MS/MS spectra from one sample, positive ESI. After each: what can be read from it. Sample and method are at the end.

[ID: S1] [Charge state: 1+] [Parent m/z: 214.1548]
- 56.050:7 (C3H6N+ (C7H14N2O2 lost))
- 69.070:4 (C5H9+ (C5H11N3O2 lost))
- 84.960:7
- 109.101:11 (C8H13+ (C2H7N3O2 lost))
- 137.096:9 (C9H13O+ (CH7N3O lost))
- 154.123:100 (C9H16NO+ (CH4N2O lost))
- 155.126:4
- 171.149:37 (C9H19N2O+ (HNCO lost))
- 176.938:5
Interpretation: Best ion formula, uncertain: C10H20N3O2+. Estimated probability 0.82. tR 88 s.
Possible structures for C10H19N3O2 [M+H]+ (probability): 2-[1-(aminomethyl)cyclohexyl]-N-carbamoylacetamide, NCC1(CC(=O)NC(N)=O)CCCCC1: 0.12; 6-[(4S,5R)-5-methyl-2-oxoimidazolidin-4-yl]hexanamide, CC1NC(=O)NC1CCCCCC(N)=O: 0.07; none of these: 0.81

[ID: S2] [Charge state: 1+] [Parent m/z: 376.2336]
- 81.070:6 (C6H9+)
- 86.096:7 (C5H12N+)
- 102.091:100 (C5H12NO+)
- 123.117:19 (C9H15+)
- 376.231:33 (C18H34NO7+ precursor)
Interpretation: Best ion formula, uncertain: C18H34NO7+. Estimated probability 0.58. tR 86 s.

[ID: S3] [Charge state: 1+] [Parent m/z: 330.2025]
- 56.936:5
- 70.065:96 (C4H8N+)
- 74.060:11 (C3H8NO+)
- 89.060:6 (C4H9O2+)
- 96.045:10 (C5H6NO+)
- 116.071:23 (C5H10NO2+)
- 171.113:23 (C8H15N2O2+ (C7H13NO3 lost))
- 187.144:21 (C9H19N2O2+ (C6H9NO3 lost))
- 199.108:13 (C9H15N2O3+ (C6H13NO2 lost))
- 229.155:100 (C11H21N2O3+ (C4H7NO2 lost))
- 230.159:6
- 292.885:6
- 330.202:35 (C15H28N3O5+ precursor)
Interpretation: Likely formula C15H27N3O5 ([M+H]+, ion C15H28N3O5+). Estimated probability 0.96. tR 81 s.
Possible structures for C15H27N3O5 [M+H]+ (probability): Thr-Pro-Ile, CCC(C)C(NC(=O)C1CCCN1C(=O)C(N)C(C)O)C(=O)O: 0.27; Thr-Pro-Leu, CC(C)CC(NC(=O)C1CCCN1C(=O)C(N)C(C)O)C(=O)O: 0.15; none of these: 0.58

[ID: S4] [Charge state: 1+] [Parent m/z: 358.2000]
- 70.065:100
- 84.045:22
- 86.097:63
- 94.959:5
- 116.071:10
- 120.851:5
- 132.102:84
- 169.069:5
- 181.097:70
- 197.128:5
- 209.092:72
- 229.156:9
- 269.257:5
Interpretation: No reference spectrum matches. No confident formula. Low-mass fragments fit 116.071 C5H10NO2+, 86.097 C5H12N+, 84.045 C4H6NO+, 70.065 C4H8N+. Possible markers: 86.097 (leucine or isoleucine immonium), 84.045 (glutamate or glutamine fragment), 70.065 (proline immonium). tR 83 s.

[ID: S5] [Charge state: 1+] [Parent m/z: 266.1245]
- 120.081:13 (C8H10N+ (C3H6N4O3 lost))
- 206.104:8 (C9H12N5O+ (C2H4O2 lost))
- 221.067:4 (C9H9N4O3+ (C2H7N lost))
- 234.099:100 (C10H12N5O2+ (CH4O lost))
- 235.103:6
- 266.124:97 (C11H16N5O3+ precursor)
Interpretation: Best ion formula, uncertain: C11H16N5O3+. Estimated probability 0.58. tR 85 s.

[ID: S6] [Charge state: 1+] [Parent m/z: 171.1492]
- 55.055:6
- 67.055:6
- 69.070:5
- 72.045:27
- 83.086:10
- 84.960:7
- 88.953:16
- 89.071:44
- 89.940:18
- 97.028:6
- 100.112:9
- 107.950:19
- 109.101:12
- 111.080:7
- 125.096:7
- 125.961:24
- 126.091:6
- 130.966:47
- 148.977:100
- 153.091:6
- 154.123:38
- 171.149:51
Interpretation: Best ion formula, uncertain: C9H19N2O+. Some main peaks are unassigned, so the spectrum may be mixed. tR 87 s.

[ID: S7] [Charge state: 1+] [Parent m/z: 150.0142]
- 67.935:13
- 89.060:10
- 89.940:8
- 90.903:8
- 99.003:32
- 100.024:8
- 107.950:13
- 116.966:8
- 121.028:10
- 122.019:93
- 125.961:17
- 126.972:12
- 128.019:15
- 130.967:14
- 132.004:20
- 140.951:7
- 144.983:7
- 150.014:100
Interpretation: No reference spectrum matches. No confident formula. Precursor loses H2O to 132.004, CO to 122.019. tR 85 s.

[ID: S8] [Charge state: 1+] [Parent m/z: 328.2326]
- 73.029:6 (C3H5O2+)
- 87.044:7 (C4H7O2+)
- 89.060:100 (C4H9O2+)
- 133.086:69 (C6H13O3+ (C8H21NO4 lost))
- 177.112:21 (C8H17O4+ (C6H17NO3 lost))
- 224.078:10
- 283.175:93 (C12H27O7+ (C2H7N lost))
- 296.098:15
Interpretation: [M+NH4]+ of C14H30O7; best candidate, uncertain: CCOCCOCCOCCOCCOCCOCCO. Estimated probability 0.62. tR 86 s.
Possible structures for C14H30O7 [M+NH4]+ (probability): CCOCCOCCOCCOCCOCCOCCO: 0.62; none of these: 0.38

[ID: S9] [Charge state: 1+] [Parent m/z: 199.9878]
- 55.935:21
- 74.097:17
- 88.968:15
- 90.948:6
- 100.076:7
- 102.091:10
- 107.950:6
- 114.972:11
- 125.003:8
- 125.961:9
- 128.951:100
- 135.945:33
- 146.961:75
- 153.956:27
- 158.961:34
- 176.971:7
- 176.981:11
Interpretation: Reads as inorganic or metal-containing ion. Estimated probability 0.80. tR 77 s.

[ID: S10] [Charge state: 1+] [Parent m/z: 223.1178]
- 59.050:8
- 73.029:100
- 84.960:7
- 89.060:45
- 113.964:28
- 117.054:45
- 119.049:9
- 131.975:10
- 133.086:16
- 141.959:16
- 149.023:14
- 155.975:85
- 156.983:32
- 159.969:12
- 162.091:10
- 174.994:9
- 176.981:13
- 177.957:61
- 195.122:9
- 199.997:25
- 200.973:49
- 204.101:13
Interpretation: Likely formula C9H18O6 ([M+H]+, ion C9H19O6+). Some main peaks are unassigned, so the spectrum may be mixed. tR 75 s.

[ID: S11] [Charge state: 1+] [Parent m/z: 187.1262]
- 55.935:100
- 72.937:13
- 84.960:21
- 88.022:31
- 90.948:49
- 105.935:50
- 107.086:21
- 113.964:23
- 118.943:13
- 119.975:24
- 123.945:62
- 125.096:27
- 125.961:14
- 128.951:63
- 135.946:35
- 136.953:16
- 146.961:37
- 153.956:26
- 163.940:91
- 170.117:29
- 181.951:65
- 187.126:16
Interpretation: Reads as inorganic or metal-containing ion. A better scan would help confirm this. Estimated probability 0.78. tR 78 s.

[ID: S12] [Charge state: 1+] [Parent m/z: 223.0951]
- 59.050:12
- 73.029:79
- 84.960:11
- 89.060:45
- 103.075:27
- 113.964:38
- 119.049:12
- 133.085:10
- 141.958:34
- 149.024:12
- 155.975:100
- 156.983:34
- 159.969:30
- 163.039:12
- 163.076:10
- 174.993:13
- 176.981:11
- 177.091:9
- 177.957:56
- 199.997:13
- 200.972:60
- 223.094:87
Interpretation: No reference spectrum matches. No confident formula. Low-mass fragments fit 89.060 C4H9O2+, 73.029 C3H5O2+, 59.050 C3H7O+. Possible markers: 89.060 (polyethylene glycol unit). tR 84 s.

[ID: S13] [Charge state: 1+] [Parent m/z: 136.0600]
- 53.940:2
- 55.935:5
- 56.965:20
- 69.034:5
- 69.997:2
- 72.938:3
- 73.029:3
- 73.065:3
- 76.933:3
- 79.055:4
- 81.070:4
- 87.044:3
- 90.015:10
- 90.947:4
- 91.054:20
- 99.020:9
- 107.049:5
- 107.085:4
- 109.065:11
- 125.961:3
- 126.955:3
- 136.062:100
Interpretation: Ion formula C4H10NO4+; adduct and structure open. May be an in-source fragment. tR 75 s.

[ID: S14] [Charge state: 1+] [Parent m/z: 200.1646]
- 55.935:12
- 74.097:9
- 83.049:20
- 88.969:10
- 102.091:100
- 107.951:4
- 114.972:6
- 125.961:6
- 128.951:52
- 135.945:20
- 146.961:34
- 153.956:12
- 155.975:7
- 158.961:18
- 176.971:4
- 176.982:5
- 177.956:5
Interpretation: Ion formula C11H22NO2+; adduct and structure open. Some main peaks are unassigned, so the spectrum may be mixed. tR 82 s.

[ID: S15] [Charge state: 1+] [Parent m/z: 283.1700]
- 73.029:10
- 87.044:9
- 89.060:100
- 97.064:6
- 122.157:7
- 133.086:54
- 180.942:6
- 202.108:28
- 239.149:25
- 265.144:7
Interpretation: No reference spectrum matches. No confident formula. Low-mass fragments fit 89.060 C4H9O2+, 87.044 C4H7O2+, 73.029 C3H5O2+. Possible markers: 89.060 (polyethylene glycol unit). tR 80 s.

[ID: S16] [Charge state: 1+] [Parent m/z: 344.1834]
- 70.065:100 (C4H8N+)
- 86.097:27 (C5H12N+)
- 87.044:14 (C4H7O2+)
- 88.039:5 (C3H6NO2+)
- 89.060:27 (C4H9O2+)
- 116.071:18 (C5H10NO2+)
- 133.086:7 (C6H13O3+)
- 185.092:53 (C8H13N2O3+ (C7H13NO3 lost))
- 196.060:5 (C9H10NO4+ (C6H16N2O2 lost))
- 213.087:22 (C9H13N2O4+ (C6H13NO2 lost))
- 229.155:37 (C11H21N2O3+ (C4H5NO3 lost))
- 232.928:15
- 267.133:6 (C13H19N2O4+ (C2H7NO2 lost))
- 344.184:5 (C15H26N3O6+ precursor)
Interpretation: [M+H]+ of C15H25N3O6; a weak lead is Asp-Pro-Ile, CCC(C)C(NC(=O)C1CCCN1C(=O)C(N)CC(=O)O)C(=O)O or something close to it. Estimated probability 0.52. tR 84 s.
Possible structures for C15H25N3O6 [M+H]+ (probability): Asp-Pro-Ile, CCC(C)C(NC(=O)C1CCCN1C(=O)C(N)CC(=O)O)C(=O)O: 0.24; Asp-Pro-Leu, CC(C)CC(NC(=O)C1CCCN1C(=O)C(N)CC(=O)O)C(=O)O: 0.16; none of these: 0.60

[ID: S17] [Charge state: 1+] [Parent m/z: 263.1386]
- 70.065:100 (C4H8N+ (C10H11NO3 lost))
- 75.044:6 (C3H7O2+ (C11H12N2O lost))
- 86.097:12 (C5H12N+ (C9H7NO3 lost))
- 126.055:5 (C6H8NO2+ (C8H11NO lost))
- 158.974:6
- 172.060:11
- 213.008:8
- 263.138:18 (C14H19N2O3+ precursor)
Interpretation: Likely formula C14H18N2O3 ([M+H]+, ion C14H19N2O3+). Estimated probability 0.79. tR 73 s.
Possible structures for C14H18N2O3 [M+H]+ (probability): Prolylyphenylalanine, O=C(O)C(Cc1ccccc1)NC(=O)C1CCCN1: 0.16; none of these: 0.84

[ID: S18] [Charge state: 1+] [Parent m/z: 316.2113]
- 58.066:10 (C3H8N+)
- 84.081:6 (C5H10N+)
- 85.065:6 (C5H9O+)
- 86.097:13 (C5H12N+)
- 99.044:4 (C5H7O2+)
- 102.091:5 (C5H12NO+)
- 115.039:4 (C5H7O3+)
- 116.107:4 (C6H14NO+)
- 123.117:7 (C9H15+ (C7H15NO5 lost))
- 159.065:21 (C7H11O4+ (C9H19NO lost))
- 176.092:22 (C7H14NO4+ (C9H16O lost))
- 199.181:5
- 216.123:84 (C10H18NO4+ (C6H12O lost))
- 217.127:4
- 316.211:100 (C16H30NO5+ precursor)
Interpretation: [M+H]+ of C16H29NO5; best candidate, uncertain: COC(=O)CCC(=O)OCCN1C(C)(C)CC(O)CC1(C)C. Estimated probability 0.64. tR 81 s.
Possible structures for C16H29NO5 [M+H]+ (probability): COC(=O)CCC(=O)OCCN1C(C)(C)CC(O)CC1(C)C: 0.64; C=C(CC(=O)OC)OOCCN1C(C)(C)CC(O)CC1(C)C: 0.06; COC(=O)CCC(=O)OCCN1C(C)(C)CCC(O)C1(C)C: 0.03; none of these: 0.27

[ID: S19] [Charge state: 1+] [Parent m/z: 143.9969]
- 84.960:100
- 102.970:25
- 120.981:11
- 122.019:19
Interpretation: Reads as inorganic or metal-containing ion. Estimated probability 0.80. tR 79 s.

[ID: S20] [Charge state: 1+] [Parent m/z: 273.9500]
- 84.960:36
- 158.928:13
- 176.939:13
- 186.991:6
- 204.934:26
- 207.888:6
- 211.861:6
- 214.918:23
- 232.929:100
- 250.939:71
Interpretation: Reads as inorganic or metal-containing ion. Estimated probability 0.80. tR 84 s.

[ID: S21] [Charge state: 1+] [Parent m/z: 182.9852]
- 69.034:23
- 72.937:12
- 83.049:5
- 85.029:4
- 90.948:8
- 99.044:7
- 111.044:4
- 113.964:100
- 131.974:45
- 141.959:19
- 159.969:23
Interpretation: Reads as inorganic or metal-containing ion. Estimated probability 0.80. tR 87 s.

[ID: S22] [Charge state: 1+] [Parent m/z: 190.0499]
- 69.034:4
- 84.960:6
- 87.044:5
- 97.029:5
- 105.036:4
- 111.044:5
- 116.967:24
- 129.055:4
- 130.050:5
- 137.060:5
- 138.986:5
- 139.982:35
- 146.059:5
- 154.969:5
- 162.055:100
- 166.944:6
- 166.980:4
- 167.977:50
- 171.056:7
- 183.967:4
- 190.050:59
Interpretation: [M+H]+ of C10H7NO3, probably Kynurenic acid, O=C(O)c1cc(=O)c2ccccc2[nH]1. tR 78 s.

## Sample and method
Source given for the study: environmental samples
MS platform: Q Exactive
Study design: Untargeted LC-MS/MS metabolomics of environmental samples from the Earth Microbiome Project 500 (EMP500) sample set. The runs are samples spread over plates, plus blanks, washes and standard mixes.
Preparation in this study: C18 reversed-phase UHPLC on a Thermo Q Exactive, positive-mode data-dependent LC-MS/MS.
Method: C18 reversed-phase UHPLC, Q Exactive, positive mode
Title: EMP 500 Metabolomics
